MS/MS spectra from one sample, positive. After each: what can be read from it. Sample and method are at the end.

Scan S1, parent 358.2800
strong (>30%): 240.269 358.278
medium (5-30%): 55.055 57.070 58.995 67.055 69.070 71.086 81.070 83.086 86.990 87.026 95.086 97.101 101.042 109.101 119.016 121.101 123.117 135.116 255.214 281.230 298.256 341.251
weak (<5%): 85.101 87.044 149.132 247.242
Small ions: 149.132 C11H17+, 123.117 C9H15+, 109.101 C8H13+, 97.101 C7H13+, 95.086 C7H11+, 87.044 C4H7O2+, 85.101 C6H13+, 83.086 C6H11+, 81.070 C6H9+, 71.086 C5H11+, 69.070 C5H9+, 67.055 C5H7+, 57.070 C4H9+, 55.055 C4H7+. Formula: undetermined. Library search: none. Elutes at 376 s.

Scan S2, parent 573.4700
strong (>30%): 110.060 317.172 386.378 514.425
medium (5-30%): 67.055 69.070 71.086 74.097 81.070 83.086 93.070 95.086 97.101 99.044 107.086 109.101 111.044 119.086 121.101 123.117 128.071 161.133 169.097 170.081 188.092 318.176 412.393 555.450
Small ions: 161.133 C12H17+, 123.117 C9H15+, 119.086 C9H11+, 109.101 C8H13+, 107.086 C8H11+, 97.101 C7H13+, 95.086 C7H11+, 93.070 C7H9+, 83.086 C6H11+, 81.070 C6H9+, 74.097 C4H12N+, 71.086 C5H11+, 69.070 C5H9+, 67.055 C5H7+. Formula: undetermined. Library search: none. Elutes at 375 s.

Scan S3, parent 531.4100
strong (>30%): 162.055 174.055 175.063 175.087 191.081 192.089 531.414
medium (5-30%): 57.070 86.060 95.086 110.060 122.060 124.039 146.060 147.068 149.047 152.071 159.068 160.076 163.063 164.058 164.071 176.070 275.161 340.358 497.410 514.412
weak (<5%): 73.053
Small ions: 95.086 C7H11+, 86.060 C4H8NO+, 57.070 C4H9+. Formula: undetermined. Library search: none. Elutes at 375 s.

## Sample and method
Organism or sample type: Homo sapiens
Mass spectrometer: Q Exactive
Study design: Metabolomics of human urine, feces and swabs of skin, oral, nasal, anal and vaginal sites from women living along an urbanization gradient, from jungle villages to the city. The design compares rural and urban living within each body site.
Method: C18 positive ESI, Q Exactive
Extract: ethanol-water (9:1)
Clinical group: healthy
Material: feces
Dataset: Amerindians UrbanizationGradient
